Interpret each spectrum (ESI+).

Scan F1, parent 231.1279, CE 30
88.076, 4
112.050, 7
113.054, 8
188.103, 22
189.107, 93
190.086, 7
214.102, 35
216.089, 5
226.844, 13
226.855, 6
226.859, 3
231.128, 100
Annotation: The ion is C8H16N5O3+. The selected precursor is its M+1 isotope peak.

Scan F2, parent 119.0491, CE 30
60.077, 5
65.039, 4 (C5H5+ loss of C3H2O)
73.029, 28
73.084, 4
74.990, 12
77.006, 21
91.054, 83 (C7H7+ loss of CO)
96.044, 3
119.049, 100 (C8H7O+ (precursor))
Annotation: Likely formula C8H6O ([M+H]+, ion C8H7O+). A better scan would help confirm this. Estimated probability 0.80.
Chance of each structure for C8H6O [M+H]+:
- Benzofuran, c1ccc2occc2c1 0.11
- Isobenzofuran, c1ccc2cocc2c1 0.03
- other 0.86

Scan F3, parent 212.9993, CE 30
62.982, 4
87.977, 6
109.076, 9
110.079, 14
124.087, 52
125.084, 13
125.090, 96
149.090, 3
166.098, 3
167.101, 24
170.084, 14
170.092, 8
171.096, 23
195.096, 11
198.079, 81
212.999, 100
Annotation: Unassigned.

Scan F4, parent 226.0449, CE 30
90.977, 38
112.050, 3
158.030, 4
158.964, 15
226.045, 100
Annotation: Reads as inorganic or metal-containing ion. Estimated probability 0.65.

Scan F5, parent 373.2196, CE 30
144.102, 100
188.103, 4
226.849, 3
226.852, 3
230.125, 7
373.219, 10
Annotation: Fragments with one fitting formula: 144.102 C7H14NO2+.

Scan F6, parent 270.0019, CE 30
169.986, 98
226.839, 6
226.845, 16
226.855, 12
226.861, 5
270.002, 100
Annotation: Reads as inorganic or metal-containing ion. Estimated probability 0.65.

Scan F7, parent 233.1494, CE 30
58.065, 30 (C3H8N+ loss of C7H13NO4)
84.081, 38 (C5H10N+ loss of C5H11NO4)
128.070, 4 (C6H10NO2+ loss of C4H11NO2)
128.107, 22 (C7H14NO+ loss of C3H7NO3)
130.086, 14 (C6H12NO2+ loss of C4H9NO2)
162.055, 32
162.091, 6 (C10H12NO+ loss of H9NO3)
173.128, 9 (C8H17N2O2+ loss of C2H4O2)
188.107, 4
190.086, 57
191.139, 8 (C8H19N2O3+ loss of C2H2O)
197.128, 6 (C10H17N2O2+ loss of 2 H2O)
215.138, 4 (C10H19N2O3+ loss of H2O)
216.102, 4
226.854, 9
233.150, 100 (C10H21N2O4+ (precursor))
Annotation: Likely formula C10H20N2O4 ([M+H]+, ion C10H21N2O4+). Estimated probability 0.97.
Chance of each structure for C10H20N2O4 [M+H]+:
- CC(=O)NC(CCCCNCCO)C(=O)O (in silico) 0.14
- other 0.86

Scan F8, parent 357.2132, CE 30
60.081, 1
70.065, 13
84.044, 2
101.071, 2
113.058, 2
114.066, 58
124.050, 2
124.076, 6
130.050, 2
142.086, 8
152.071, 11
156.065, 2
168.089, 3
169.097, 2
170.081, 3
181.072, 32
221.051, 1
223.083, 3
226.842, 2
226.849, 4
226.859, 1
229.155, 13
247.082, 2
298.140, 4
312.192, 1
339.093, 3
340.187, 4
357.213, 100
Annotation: Fragments with one fitting formula: 152.071 C8H10NO2+, 142.086 C7H12NO2+, 124.076 C7H10NO+, 114.066 C4H8N3O+, 70.065 C4H8N+.

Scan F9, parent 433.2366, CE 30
60.081, 6 (C3H10N+)
67.054, 3 (C5H7+)
81.070, 4 (C6H9+)
84.081, 2
85.028, 55 (C4H5O2+)
90.977, 4
95.049, 2
109.101, 3 (C8H13+)
123.117, 3 (C9H15+)
130.086, 5 (C6H12NO2+)
144.102, 7 (C7H14NO2+)
151.112, 7 (C10H15O+)
169.122, 5 (C10H17O2+)
226.846, 6
226.849, 14
228.956, 2
253.143, 15 (C14H21O4+ loss of C6H16N2O2S)
433.237, 100 (C20H37N2O6S+ (precursor))
Annotation: Likely formula C20H36N2O6S ([M+H]+, ion C20H37N2O6S+). Estimated probability 0.90.
Chance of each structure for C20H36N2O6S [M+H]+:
- CCCCCC=CC(CC(=O)OC(CC(=O)[O-])C[N+](C)(C)C)SCC(N)C(=O)O (in silico) 0.14
- CCCCCC=CC(CC(=O)OC(CCC(=O)[O-])[N+](C)(C)C)SCC(N)C(=O)O (in silico) 0.03
- other 0.83

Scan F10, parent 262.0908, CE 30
85.028, 2
218.065, 73 (C7H9N5NaO2+ loss of C2H4O)
226.847, 4
226.849, 7
262.091, 100 (C9H13N5NaO3+ (precursor))
Annotation: Likely Dihydrobiopterin, CC(O)C(O)C1=Nc2c([nH]c(N)nc2=O)NC1 (C9H13N5O3, [M+Na]+). Likely class: Pteridines and derivatives. Another ion of the same compound would help confirm this. Estimated probability 0.83.

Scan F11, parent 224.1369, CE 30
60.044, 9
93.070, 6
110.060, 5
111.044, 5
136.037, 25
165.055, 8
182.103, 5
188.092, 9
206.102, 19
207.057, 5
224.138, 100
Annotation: Fragments with one fitting formula: 60.044 C2H6NO+.

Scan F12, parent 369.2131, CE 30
57.070, 1 (C4H9+)
58.065, 11 (C3H8N+)
60.081, 2 (C3H10N+)
71.086, 1 (C5H11+)
84.081, 5 (C5H10N+)
85.101, 1 (C6H13+)
96.922, 2
116.107, 2 (C6H14NO+)
126.091, 1 (C7H12NO+)
128.107, 4 (C7H14NO+)
140.068, 9
166.084, 2
226.840, 3
226.846, 4
226.856, 4
232.896, 2
233.087, 18 (C7H13N4O5+ loss of C10H16)
241.155, 23 (C12H21N2O3+ loss of C5H8N2O2)
301.074, 2
324.192, 5 (C16H26N3O4+ loss of CH3NO)
324.326, 26
352.187, 5 (C17H26N3O5+ loss of NH3)
369.213, 100 (C17H29N4O5+ (precursor))
Annotation: Best ion formula, uncertain: C17H29N4O5+. Estimated probability 0.59.

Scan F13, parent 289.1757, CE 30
84.081, 18 (C5H10N+)
98.919, 3
100.076, 3 (C5H10NO+ loss of C8H15NO4)
118.086, 3 (C5H12NO2+ loss of C8H13NO3)
126.091, 4 (C7H12NO+ loss of C6H13NO4)
130.086, 7 (C6H12NO2+ loss of C7H13NO3)
139.032, 2
226.838, 3
226.841, 4
226.846, 9
226.855, 7
226.858, 4
271.165, 11 (C13H23N2O4+ loss of H2O)
289.176, 100 (C13H25N2O5+ (precursor))
Annotation: Likely formula C13H24N2O5 ([M+H]+, ion C13H25N2O5+). Estimated probability 0.84.

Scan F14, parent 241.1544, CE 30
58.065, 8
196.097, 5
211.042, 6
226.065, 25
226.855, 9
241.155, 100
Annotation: Best ion formula, uncertain: C12H21N2O3+. A better scan would help confirm this.

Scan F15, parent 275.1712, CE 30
144.102, 100 (C7H14NO2+ loss of C4H9N3O2)
160.097, 3
226.846, 9
226.849, 18
Annotation: Best ion formula, uncertain: C11H23N4O4+. Estimated probability 0.83.

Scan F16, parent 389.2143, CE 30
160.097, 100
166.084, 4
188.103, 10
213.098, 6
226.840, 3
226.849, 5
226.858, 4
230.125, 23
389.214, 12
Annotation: Fragments with one fitting formula: 160.097 C7H14NO3+.

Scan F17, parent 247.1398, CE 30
60.056, 4
60.081, 11 (C3H10N+ loss of C6H9N3O4)
70.029, 6 (C3H4NO+ loss of C6H15N3O3)
70.065, 17 (C4H8N+ loss of C5H11N3O4)
74.024, 6 (C2H4NO2+ loss of C7H15N3O2)
83.049, 6 (C5H7O+ loss of C4H12N4O3)
84.081, 5 (C5H10N+ loss of C4H9N3O4)
86.096, 22 (C5H12N+ loss of C4H7N3O4)
100.076, 39 (C5H10NO+ loss of C4H9N3O3)
102.091, 4 (C5H12NO+ loss of C4H7N3O3)
114.066, 7 (C4H8N3O+ loss of C5H11NO3)
115.070, 6
115.087, 7 (C5H11N2O+ loss of C4H8N2O3)
116.071, 11 (C5H10NO2+ loss of C4H9N3O2)
128.071, 4 (C6H10NO2+ loss of C3H9N3O2)
130.123, 9 (C7H16NO+ loss of C2H3N3O3)
132.102, 8 (C6H14NO2+ loss of C3H5N3O2)
142.086, 27 (C7H12NO2+ loss of C2H7N3O2)
146.081, 29 (C6H12NO3+ loss of C3H7N3O)
170.081, 4 (C8H12NO3+ loss of CH7N3O)
175.119, 19 (C6H15N4O2+ loss of C3H4O2)
187.108, 6 (C8H15N2O3+ loss of CH4N2O)
188.092, 22 (C8H14NO4+ loss of CH5N3)
201.123, 14
226.849, 4
229.155, 5
230.102, 5
247.140, 100 (C9H19N4O4+ (precursor))
Annotation: Likely formula C9H18N4O4 ([M+H]+, ion C9H19N4O4+). Likely class: Carboxylic acids and derivatives. A better scan would help confirm this. Estimated probability 0.85.
Chance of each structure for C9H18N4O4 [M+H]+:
- Octopine, CC(NC(CCCNC(=N)N)C(=O)O)C(=O)O 0.10
- CC(O)C(=O)NC(CCCNC(=N)N)C(=O)O (in silico) 0.07
- other 0.83

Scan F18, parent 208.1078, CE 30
162.054, 5 (C9H8NO2+ loss of CH6N2)
163.086, 99 (C9H11N2O+ loss of CH3NO)
190.107, 5
191.081, 100 (C10H11N2O2+ loss of NH3)
208.107, 83 (C10H14N3O2+ (precursor))
Annotation: Best ion formula, uncertain: C10H14N3O2+. Another ion of the same compound would help confirm this. Estimated probability 0.83.

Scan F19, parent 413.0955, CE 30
144.102, 3
215.081, 10 (C12H11N2O2+ loss of C6H7NaO6)
226.845, 6
237.063, 100 (C12H10N2NaO2+ loss of C6H8O6)
278.090, 3
413.095, 55 (C18H18N2NaO8+ (precursor))
Annotation: Likely formula C18H18N2O8 ([M+Na]+, ion C18H18N2NaO8+). Estimated probability 0.78.
